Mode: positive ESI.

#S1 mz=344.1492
(70.0658, 12) "C4H8N+"
(72.0813, 8) "C4H10N+"
(81.0340, 10) "C5H5O+"
(86.0972, 50) "C5H12N+"
(88.0401, 6) "C3H6NO2+"
(120.0809, 7) "C8H10N+"
(128.1068, 9) "C7H14NO+"
(132.1019, 6) "C6H14NO2+"
(154.0860, 6) "C8H12NO2+ loss of C11H10O3"
(186.1124, 10) "C9H16NO3+ loss of C10H6O2"
(189.1252, 5)
(199.1115, 6)
(232.0968, 10)
(249.0923, 38) "C17H13O2+ loss of C2H9NO3"
(256.0571, 5)
(257.0426, 90)
(280.0966, 5)
(284.0935, 6) "C16H14NO4+ loss of C3H8O"
(298.1089, 10) "C17H16NO4+ loss of C2H6O"
(326.1026, 12)
(326.1449, 15)
(344.1508, 100) "C19H22NO5+ precursor"
What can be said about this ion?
Tentative composition C19H22NO5+. Eluted at 9.4 min.

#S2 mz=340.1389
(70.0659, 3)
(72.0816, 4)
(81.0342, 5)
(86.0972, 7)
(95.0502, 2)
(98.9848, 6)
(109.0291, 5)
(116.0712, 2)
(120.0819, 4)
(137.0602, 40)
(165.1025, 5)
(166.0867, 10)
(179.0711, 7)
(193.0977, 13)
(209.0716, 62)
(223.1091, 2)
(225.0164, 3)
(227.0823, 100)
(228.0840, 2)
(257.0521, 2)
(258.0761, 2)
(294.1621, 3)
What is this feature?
Tentative composition C16H22NO7+. Another ion of the same compound would help confirm this. Much of the strong signal is not assigned to this ion. Eluted at 9.4 min.

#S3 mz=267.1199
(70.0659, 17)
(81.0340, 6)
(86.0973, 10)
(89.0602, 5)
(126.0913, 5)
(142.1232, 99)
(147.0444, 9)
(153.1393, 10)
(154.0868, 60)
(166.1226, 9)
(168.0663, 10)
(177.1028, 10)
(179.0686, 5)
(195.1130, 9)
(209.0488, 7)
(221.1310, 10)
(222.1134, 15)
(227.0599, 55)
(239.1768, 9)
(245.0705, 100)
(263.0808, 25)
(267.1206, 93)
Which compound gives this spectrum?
Small ions: 89.0602 C4H9O2+, 81.0340 C5H5O+, 70.0659 C4H8N+. Eluted at 9.4 min.

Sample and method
Source given for the study: cereal vinegar sediment (food)
Mass spectrometer: Q Exactive HF-X
Preparation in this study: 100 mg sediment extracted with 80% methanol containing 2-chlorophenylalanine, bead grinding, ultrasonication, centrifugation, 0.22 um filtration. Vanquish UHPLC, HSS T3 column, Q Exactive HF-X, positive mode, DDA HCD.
Material: cereal vinegar sediment
Method: positive mode, HSS T3, Q Exactive HF-X
Extract: 80% methanol
Data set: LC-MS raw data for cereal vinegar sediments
